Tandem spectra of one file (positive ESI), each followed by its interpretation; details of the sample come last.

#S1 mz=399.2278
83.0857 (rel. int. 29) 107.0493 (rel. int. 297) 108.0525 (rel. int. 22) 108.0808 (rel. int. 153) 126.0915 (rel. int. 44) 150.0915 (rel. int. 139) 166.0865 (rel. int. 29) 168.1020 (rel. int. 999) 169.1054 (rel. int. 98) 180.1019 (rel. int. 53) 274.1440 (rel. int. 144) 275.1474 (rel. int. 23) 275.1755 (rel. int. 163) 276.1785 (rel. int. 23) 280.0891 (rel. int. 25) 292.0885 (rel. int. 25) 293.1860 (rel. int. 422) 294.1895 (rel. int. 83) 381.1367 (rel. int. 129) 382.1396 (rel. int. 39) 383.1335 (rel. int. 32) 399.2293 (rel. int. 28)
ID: Ion C23H31N2O4+, likely [M+H]+ of C23H30N2O4; structure open. (p = 0.84). Eluted at 228 s.
Peaks:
  107.0493 = C7H7O+
  108.0808 = C7H10N+
  126.0915 = C7H12NO+
  150.0915 = C9H12NO+
  168.1020 = C9H14NO2+
  180.1019 = C10H14NO2+
  274.1440 = C16H20NO3+ (loss of C7H11NO)
  275.1755 = C16H23N2O2+ (loss of C7H8O2)
  293.1860 = C16H25N2O3+ (loss of C7H6O)
  399.2293 = C23H31N2O4+ precursor

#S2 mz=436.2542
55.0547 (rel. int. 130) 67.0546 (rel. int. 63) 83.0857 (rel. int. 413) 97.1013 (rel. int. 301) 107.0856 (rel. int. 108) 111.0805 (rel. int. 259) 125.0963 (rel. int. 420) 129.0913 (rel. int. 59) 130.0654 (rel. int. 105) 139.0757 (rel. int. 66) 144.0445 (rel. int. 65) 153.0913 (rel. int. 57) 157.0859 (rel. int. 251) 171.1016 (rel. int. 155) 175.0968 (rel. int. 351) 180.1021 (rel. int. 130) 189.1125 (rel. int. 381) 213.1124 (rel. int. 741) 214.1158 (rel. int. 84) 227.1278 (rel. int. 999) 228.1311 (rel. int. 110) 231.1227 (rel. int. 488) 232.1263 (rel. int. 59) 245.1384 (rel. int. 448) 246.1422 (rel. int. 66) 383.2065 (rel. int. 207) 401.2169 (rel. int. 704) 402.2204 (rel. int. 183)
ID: Ion formula probably C20H38NO9+. Eluted at 231 s.
Peaks:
  55.0547 = C4H7+
  67.0546 = C5H7+
  83.0857 = C6H11+
  97.1013 = C7H13+
  107.0856 = C8H11+
  111.0805 = C7H11O+
  125.0963 = C8H13O+
  129.0913 = C7H13O2+
  139.0757 = C8H11O2+
  153.0913 = C9H13O2+
  157.0859 = C8H13O3+
  171.1016 = C9H15O3+
  175.0968 = C8H15O4+
  180.1021 = C10H14NO2+
  189.1125 = C9H17O4+
  213.1124 = C11H17O4+
  227.1278 = C12H19O4+
  231.1227 = C11H19O5+
  245.1384 = C12H21O5+ (loss of C8H17NO4)
  383.2065 = C20H31O7+ (loss of 2 H2O + NH3)
  401.2169 = C20H33O8+ (loss of H2O + NH3)

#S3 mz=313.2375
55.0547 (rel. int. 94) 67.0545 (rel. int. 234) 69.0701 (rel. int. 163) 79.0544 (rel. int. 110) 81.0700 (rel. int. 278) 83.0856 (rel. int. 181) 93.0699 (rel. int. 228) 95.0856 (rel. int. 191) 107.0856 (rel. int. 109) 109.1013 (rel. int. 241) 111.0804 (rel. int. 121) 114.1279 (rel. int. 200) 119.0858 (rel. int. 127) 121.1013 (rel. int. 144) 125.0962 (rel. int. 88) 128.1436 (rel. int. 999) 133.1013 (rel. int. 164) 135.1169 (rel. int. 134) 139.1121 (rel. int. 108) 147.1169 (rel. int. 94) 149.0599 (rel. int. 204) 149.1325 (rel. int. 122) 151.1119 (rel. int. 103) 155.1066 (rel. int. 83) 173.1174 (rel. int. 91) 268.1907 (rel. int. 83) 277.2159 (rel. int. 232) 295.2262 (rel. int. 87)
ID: Ion C18H33O4+, likely [M+H]+ of C18H32O4; structure open. (p = 0.77). Eluted at 232 s.
Peaks:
  55.0547 = C4H7+
  67.0545 = C5H7+
  69.0701 = C5H9+
  79.0544 = C6H7+
  81.0700 = C6H9+
  83.0856 = C6H11+
  93.0699 = C7H9+
  95.0856 = C7H11+
  107.0856 = C8H11+
  109.1013 = C8H13+
  111.0804 = C7H11O+
  119.0858 = C9H11+ (loss of C9H22O4)
  121.1013 = C9H13+ (loss of C9H20O4)
  125.0962 = C8H13O+ (loss of C10H20O3)
  133.1013 = C10H13+ (loss of C8H20O4)
  135.1169 = C10H15+ (loss of C8H18O4)
  139.1121 = C9H15O+ (loss of C9H18O3)
  147.1169 = C11H15+ (loss of C7H18O4)
  149.0599 = C9H9O2+ (loss of C9H24O2)
  149.1325 = C11H17+ (loss of C7H16O4)
  151.1119 = C10H15O+ (loss of C8H18O3)
  155.1066 = C9H15O2+ (loss of C9H18O2)
  173.1174 = C9H17O3+ (loss of C9H16O)
  277.2159 = C18H29O2+ (loss of 2 H2O)
  295.2262 = C18H31O3+ (loss of H2O)

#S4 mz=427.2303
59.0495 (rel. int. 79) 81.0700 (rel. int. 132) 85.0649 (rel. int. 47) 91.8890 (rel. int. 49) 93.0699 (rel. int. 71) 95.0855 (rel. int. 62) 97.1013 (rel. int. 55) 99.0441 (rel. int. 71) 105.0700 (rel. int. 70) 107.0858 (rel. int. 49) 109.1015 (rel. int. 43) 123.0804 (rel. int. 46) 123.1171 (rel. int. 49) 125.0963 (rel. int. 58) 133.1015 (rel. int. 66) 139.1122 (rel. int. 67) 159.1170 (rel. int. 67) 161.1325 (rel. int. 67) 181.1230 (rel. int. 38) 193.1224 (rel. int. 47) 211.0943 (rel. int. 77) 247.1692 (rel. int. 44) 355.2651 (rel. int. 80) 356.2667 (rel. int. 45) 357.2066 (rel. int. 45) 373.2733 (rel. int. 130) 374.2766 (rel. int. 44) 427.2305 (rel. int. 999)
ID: Ion C20H36NaO8+, likely [M+Na]+ of C20H36O8; structure open. This scan alone may not settle the call. (p = 0.81). Eluted at 234 s.
Peaks:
  59.0495 = C3H7O+
  81.0700 = C6H9+
  85.0649 = C5H9O+
  93.0699 = C7H9+
  95.0855 = C7H11+
  97.1013 = C7H13+
  99.0441 = C5H7O2+
  105.0700 = C8H9+
  107.0858 = C8H11+
  109.1015 = C8H13+
  123.0804 = C8H11O+
  123.1171 = C9H15+
  125.0963 = C8H13O+
  133.1015 = C10H13+
  139.1122 = C9H15O+
  159.1170 = C12H15+
  161.1325 = C12H17+
  181.1230 = C11H17O2+
  193.1224 = C12H17O2+
  211.0943 = C9H16NaO4+
  427.2305 = C20H36NaO8+ precursor

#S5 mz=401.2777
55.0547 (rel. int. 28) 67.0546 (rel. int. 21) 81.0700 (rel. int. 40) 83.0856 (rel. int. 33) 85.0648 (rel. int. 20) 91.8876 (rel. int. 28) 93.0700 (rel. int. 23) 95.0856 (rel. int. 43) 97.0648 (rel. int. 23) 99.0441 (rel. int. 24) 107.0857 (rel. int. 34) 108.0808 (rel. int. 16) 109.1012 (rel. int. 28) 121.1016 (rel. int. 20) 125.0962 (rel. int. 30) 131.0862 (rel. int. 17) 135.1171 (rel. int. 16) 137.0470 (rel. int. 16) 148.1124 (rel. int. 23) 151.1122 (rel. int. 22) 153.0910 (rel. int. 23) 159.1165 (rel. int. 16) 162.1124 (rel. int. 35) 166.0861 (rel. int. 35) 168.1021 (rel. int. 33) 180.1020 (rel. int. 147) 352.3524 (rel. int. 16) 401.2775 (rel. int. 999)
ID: Ion C22H38N2NaO3+, likely [M+Na]+ of C22H38N2O3; structure open. This ion alone may not settle the call. (p = 0.84). Eluted at 234 s.
Peaks:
  55.0547 = C4H7+
  67.0546 = C5H7+
  81.0700 = C6H9+
  83.0856 = C6H11+
  85.0648 = C5H9O+
  93.0700 = C7H9+
  95.0856 = C7H11+
  97.0648 = C6H9O+
  99.0441 = C5H7O2+
  107.0857 = C8H11+
  108.0808 = C7H10N+
  109.1012 = C8H13+
  121.1016 = C9H13+
  125.0962 = C8H13O+
  131.0862 = C10H11+
  135.1171 = C10H15+
  137.0470 = C7H7NO2+•
  148.1124 = C10H14N+
  151.1122 = C10H15O+
  153.0910 = C9H13O2+
  159.1165 = C12H15+
  162.1124 = C7H16NO3+
  166.0861 = C9H12NO2+
  168.1021 = C9H14NO2+
  180.1020 = C10H14NO2+
  401.2775 = C22H38N2NaO3+ precursor

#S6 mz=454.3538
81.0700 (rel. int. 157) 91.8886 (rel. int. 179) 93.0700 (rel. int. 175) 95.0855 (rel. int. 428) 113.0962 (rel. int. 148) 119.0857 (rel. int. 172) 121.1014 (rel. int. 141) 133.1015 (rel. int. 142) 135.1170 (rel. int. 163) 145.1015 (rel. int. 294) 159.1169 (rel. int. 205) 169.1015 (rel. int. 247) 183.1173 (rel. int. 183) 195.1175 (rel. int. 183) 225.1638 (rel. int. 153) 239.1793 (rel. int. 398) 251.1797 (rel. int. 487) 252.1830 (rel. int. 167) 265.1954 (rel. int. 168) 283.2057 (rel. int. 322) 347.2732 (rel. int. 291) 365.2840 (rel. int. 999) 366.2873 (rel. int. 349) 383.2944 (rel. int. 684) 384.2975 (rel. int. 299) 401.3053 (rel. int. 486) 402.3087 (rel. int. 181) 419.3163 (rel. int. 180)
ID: Ion C26H48NO5+, likely [M+NH4]+ of C26H44O5; structure open. Likely class: Steroids and steroid derivatives. (p = 0.89). Eluted at 235 s.
Peaks:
  81.0700 = C6H9+
  93.0700 = C7H9+
  95.0855 = C7H11+
  113.0962 = C7H13O+
  119.0857 = C9H11+
  121.1014 = C9H13+
  133.1015 = C10H13+
  135.1170 = C10H15+
  145.1015 = C11H13+
  159.1169 = C12H15+
  169.1015 = C13H13+
  183.1173 = C14H15+
  195.1175 = C15H15+
  225.1638 = C17H21+
  239.1793 = C18H23+
  365.2840 = C26H37O+ (loss of H11NO4)
  383.2944 = C26H39O2+ (loss of H9NO3)
  401.3053 = C26H41O3+ (loss of 2 H2O + NH3)
  419.3163 = C26H43O4+ (loss of H2O + NH3)

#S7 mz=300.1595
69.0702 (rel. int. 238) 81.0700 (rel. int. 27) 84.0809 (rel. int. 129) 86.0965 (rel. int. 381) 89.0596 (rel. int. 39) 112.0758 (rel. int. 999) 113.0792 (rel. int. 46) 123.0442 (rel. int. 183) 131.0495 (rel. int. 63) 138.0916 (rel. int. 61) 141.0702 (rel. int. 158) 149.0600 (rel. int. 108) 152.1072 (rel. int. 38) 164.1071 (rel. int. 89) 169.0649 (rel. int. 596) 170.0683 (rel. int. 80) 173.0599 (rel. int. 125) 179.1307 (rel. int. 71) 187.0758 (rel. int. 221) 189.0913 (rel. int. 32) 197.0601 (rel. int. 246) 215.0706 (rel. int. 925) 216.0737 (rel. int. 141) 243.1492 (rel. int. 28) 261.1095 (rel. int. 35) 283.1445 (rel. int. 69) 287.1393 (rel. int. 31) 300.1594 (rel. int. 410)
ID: Tentatively O=C(C=CC=CC=Cc1ccc(O)c(O)c1)N1CCCCC1 (C18H21NO3, [M+H]+). (p = 0.56). Eluted at 240 s.
Peaks:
  69.0702 = C5H9+
  84.0809 = C5H10N+
  86.0965 = C5H12N+
  112.0758 = C6H10NO+ (loss of C12H12O2)
  123.0442 = C7H7O2+ (loss of C11H15NO)
  131.0495 = C9H7O+ (loss of C9H15NO2)
  138.0916 = C8H12NO+ (loss of C10H10O2)
  141.0702 = C11H9+ (loss of C7H13NO3)
  149.0600 = C9H9O2+ (loss of C9H13NO)
  164.1071 = C10H14NO+ (loss of C8H8O2)
  169.0649 = C12H9O+ (loss of C6H13NO2)
  173.0599 = C11H9O2+ (loss of C7H13NO)
  187.0758 = C12H11O2+ (loss of C6H11NO)
  197.0601 = C13H9O2+ (loss of C5H13NO)
  215.0706 = C13H11O3+ (loss of C5H11N)
  300.1594 = C18H22NO3+ precursor
Possible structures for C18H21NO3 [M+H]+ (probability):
  O=C(C=CC=CC=Cc1ccc(O)c(O)c1)N1CCCCC1: 56%
  other: 44%

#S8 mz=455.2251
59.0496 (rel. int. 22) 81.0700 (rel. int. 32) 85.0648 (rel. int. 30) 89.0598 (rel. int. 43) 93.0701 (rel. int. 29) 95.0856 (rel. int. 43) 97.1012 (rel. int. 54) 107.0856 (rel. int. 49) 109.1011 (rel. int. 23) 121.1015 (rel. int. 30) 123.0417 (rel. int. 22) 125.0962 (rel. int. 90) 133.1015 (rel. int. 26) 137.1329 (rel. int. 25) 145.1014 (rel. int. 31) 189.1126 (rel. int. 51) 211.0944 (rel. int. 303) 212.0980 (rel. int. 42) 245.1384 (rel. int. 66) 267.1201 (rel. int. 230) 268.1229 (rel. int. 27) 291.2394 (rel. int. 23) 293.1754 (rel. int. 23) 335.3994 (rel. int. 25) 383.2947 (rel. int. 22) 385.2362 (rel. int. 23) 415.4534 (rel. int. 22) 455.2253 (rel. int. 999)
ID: Ion formula probably C21H36NaO9+. Eluted at 240 s.
Peaks:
  59.0496 = C3H7O+
  81.0700 = C6H9+
  85.0648 = C5H9O+
  89.0598 = C4H9O2+
  93.0701 = C7H9+
  95.0856 = C7H11+
  97.1012 = C7H13+
  107.0856 = C8H11+
  109.1011 = C8H13+
  121.1015 = C9H13+
  123.0417 = C5H8NaO2+
  125.0962 = C8H13O+
  133.1015 = C10H13+
  137.1329 = C10H17+
  145.1014 = C11H13+
  189.1126 = C9H17O4+
  211.0944 = C9H16NaO4+
  245.1384 = C12H21O5+
  267.1201 = C12H20NaO5+ (loss of C9H16O4)
  293.1754 = C17H25O4+ (loss of C4H11NaO5)
  455.2253 = C21H36NaO9+ precursor

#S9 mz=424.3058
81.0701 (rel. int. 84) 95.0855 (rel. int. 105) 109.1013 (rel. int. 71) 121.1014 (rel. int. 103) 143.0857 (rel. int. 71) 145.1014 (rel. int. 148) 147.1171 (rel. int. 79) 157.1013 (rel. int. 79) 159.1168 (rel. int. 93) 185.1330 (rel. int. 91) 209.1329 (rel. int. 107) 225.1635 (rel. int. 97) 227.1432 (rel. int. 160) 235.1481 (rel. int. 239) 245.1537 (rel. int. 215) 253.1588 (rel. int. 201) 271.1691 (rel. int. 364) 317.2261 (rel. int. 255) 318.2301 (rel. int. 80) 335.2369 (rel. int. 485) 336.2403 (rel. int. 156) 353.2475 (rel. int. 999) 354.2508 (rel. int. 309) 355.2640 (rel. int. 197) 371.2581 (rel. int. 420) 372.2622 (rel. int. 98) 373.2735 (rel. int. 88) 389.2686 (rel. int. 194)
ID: Tentatively 7-Ketodeoxycholic acid, CC(CCC(=O)O)C1CCC2C3C(=O)CC4CC(O)CCC4(C)C3CC(O)C12C (C24H38O5, [M+NH4]+). (p = 0.66). Eluted at 240 s.
Peaks:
  81.0701 = C6H9+
  95.0855 = C7H11+
  109.1013 = C8H13+
  121.1014 = C9H13+
  143.0857 = C11H11+
  145.1014 = C11H13+
  147.1171 = C11H15+
  157.1013 = C12H13+
  159.1168 = C12H15+
  185.1330 = C14H17+
  209.1329 = C16H17+
  225.1635 = C17H21+ (loss of C7H21NO5)
  227.1432 = C16H19O+ (loss of C8H23NO4)
  335.2369 = C24H31O+ (loss of H11NO4)
  353.2475 = C24H33O2+ (loss of H9NO3)
  371.2581 = C24H35O3+ (loss of 2 H2O + NH3)
  389.2686 = C24H37O4+ (loss of H2O + NH3)
Possible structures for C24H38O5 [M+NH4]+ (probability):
  7-Ketodeoxycholic acid, CC(CCC(=O)O)C1CCC2C3C(=O)CC4CC(O)CCC4(C)C3CC(O)C12C: 66%
  other: 34%

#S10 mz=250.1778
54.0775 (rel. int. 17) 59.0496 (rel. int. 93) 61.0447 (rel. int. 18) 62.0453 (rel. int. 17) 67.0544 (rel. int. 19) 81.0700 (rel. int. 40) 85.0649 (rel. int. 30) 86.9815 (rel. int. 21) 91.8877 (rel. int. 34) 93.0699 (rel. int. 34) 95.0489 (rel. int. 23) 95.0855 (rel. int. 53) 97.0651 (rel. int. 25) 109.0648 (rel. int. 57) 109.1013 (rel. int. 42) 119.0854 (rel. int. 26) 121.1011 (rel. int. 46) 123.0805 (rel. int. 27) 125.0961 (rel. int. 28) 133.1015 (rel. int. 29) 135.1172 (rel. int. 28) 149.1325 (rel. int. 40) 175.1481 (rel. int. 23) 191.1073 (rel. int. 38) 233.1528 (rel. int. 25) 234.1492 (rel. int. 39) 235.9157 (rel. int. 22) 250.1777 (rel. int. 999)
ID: Tentatively 13-aminotridec-8-enoic acid, NCCCCC=CCCCCCCC(=O)O or a related isomer (C13H25NO2, [M+Na]+). This ion alone may not settle the call. (p = 0.62). Eluted at 242 s.
Peaks:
  59.0496 = C3H7O+ (loss of C10H18NNaO)
  67.0544 = C5H7+ (loss of C8H18NNaO2)
  81.0700 = C6H9+ (loss of C7H16NNaO2)
  85.0649 = C5H9O+ (loss of C8H16NNaO)
  93.0699 = C7H9+ (loss of C6H16NNaO2)
  95.0489 = C6H7O+ (loss of C7H18NNaO)
  95.0855 = C7H11+ (loss of C6H14NNaO2)
  97.0651 = C6H9O+ (loss of C7H16NNaO)
  109.0648 = C7H9O+ (loss of C6H16NNaO)
  109.1013 = C8H13+ (loss of C5H12NNaO2)
  119.0854 = C9H11+ (loss of C4H14NNaO2)
  121.1011 = C9H13+ (loss of C4H12NNaO2)
  123.0805 = C8H11O+ (loss of C5H14NNaO)
  125.0961 = C8H13O+ (loss of C5H12NNaO)
  133.1015 = C10H13+ (loss of C3H12NNaO2)
  135.1172 = C10H15+ (loss of C3H10NNaO2)
  149.1325 = C11H17+ (loss of C2H8NNaO2)
  175.1481 = C13H19+ (loss of H6NNaO2)
  250.1777 = C13H25NNaO2+ precursor

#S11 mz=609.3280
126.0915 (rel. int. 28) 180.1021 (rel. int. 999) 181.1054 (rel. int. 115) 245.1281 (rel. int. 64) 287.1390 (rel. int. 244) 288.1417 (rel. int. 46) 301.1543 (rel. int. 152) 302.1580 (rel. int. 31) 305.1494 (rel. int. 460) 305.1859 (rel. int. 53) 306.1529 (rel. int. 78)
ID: Ion formula probably C33H45N4O7+. (p = 0.79). Eluted at 243 s.
Peaks:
  180.1021 = C10H14NO2+
  245.1281 = C14H17N2O2+
  287.1390 = C16H19N2O3+
  301.1543 = C17H21N2O3+
  305.1494 = C16H21N2O4+
  305.1859 = C17H25N2O3+

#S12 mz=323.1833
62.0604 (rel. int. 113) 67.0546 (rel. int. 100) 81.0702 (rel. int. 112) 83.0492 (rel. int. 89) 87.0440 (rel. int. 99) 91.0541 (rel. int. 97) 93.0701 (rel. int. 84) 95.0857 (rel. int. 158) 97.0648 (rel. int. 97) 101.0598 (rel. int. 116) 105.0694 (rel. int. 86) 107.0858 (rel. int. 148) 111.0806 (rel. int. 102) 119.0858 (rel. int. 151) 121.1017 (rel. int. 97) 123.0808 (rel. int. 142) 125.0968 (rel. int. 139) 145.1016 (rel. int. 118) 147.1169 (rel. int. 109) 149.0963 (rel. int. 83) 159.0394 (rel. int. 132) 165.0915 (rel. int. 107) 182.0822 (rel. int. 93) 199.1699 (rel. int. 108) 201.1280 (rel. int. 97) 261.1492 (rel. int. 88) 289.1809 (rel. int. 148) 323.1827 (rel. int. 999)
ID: Ion C16H28NaO5+, likely [M+Na]+ of C16H28O5; structure open. This ion alone may not settle the call. (p = 0.88). Eluted at 243 s.
Peaks:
  67.0546 = C5H7+
  81.0702 = C6H9+
  83.0492 = C5H7O+
  87.0440 = C4H7O2+
  91.0541 = C7H7+
  93.0701 = C7H9+
  95.0857 = C7H11+
  97.0648 = C6H9O+
  101.0598 = C5H9O2+
  105.0694 = C8H9+
  107.0858 = C8H11+
  111.0806 = C7H11O+
  119.0858 = C9H11+
  121.1017 = C9H13+
  123.0808 = C8H11O+
  125.0968 = C8H13O+ (loss of C8H15NaO4)
  145.1016 = C11H13+ (loss of C5H15NaO5)
  147.1169 = C11H15+ (loss of C5H13NaO5)
  149.0963 = C10H13O+ (loss of C6H15NaO4)
  165.0915 = C10H13O2+ (loss of C6H15NaO3)
  199.1699 = C12H23O2+ (loss of C4H5NaO3)
  201.1280 = C14H17O+ (loss of C2H11NaO4)
  323.1827 = C16H28NaO5+ precursor

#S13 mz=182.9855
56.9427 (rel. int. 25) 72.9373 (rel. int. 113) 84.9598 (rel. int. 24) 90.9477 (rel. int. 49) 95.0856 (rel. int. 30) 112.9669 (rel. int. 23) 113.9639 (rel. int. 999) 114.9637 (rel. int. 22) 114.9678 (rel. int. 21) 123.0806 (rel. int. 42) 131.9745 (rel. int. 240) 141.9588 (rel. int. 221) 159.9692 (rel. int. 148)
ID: Reads as inorganic or metal-containing ion. (p = 0.80). Eluted at 244 s.

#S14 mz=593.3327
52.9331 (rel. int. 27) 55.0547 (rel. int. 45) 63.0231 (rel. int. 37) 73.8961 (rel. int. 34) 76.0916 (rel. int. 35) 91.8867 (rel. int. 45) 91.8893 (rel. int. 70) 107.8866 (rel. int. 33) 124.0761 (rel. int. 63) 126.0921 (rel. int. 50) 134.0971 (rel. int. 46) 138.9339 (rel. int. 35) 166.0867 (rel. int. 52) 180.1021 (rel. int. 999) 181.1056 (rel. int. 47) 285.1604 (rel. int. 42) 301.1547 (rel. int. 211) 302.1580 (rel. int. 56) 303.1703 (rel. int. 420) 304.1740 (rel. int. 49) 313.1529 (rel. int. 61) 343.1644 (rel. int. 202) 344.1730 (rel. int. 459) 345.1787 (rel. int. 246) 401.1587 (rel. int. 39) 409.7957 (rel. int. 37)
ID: Tentatively Urobilinogen, CCC1=C(C)C(Cc2[nH]c(Cc3[nH]c(CC4NC(=O)C(C)=C4CC)c(C)c3CCC(=O)O)c(CCC(=O)O)c2C)NC1=O (C33H44N4O6, [M+H]+). Likely class: Tetrapyrroles and derivatives. (p = 0.69). Eluted at 246 s.
Peaks:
  55.0547 = C4H7+
  124.0761 = C7H10NO+
  126.0921 = C7H12NO+
  134.0971 = C9H12N+
  166.0867 = C9H12NO2+
  180.1021 = C10H14NO2+
  285.1604 = C17H21N2O2+
  301.1547 = C17H21N2O3+
  303.1703 = C17H23N2O3+
  343.1644 = C19H23N2O4+
  344.1730 = C19H24N2O4+•
Possible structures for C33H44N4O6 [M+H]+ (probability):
  Urobilinogen, CCC1=C(C)C(Cc2[nH]c(Cc3[nH]c(CC4NC(=O)C(C)=C4CC)c(C)c3CCC(=O)O)c(CCC(=O)O)c2C)NC1=O: 69%
  CCC1=C(C)C(Cc2[nH]c(Cc3[nH]c(CC4NC(=O)C(CC)=C4C)c(C)c3CCC(=O)O)c(CCC(=O)O)c2C)NC1=O: 6%
  other: 25%

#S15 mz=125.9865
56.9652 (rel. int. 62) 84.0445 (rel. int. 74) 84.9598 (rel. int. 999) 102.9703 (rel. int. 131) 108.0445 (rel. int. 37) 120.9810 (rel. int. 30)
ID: Likely calcium adduct ion: CaC3H4NO2+. (p = 0.65). Eluted at 249 s.
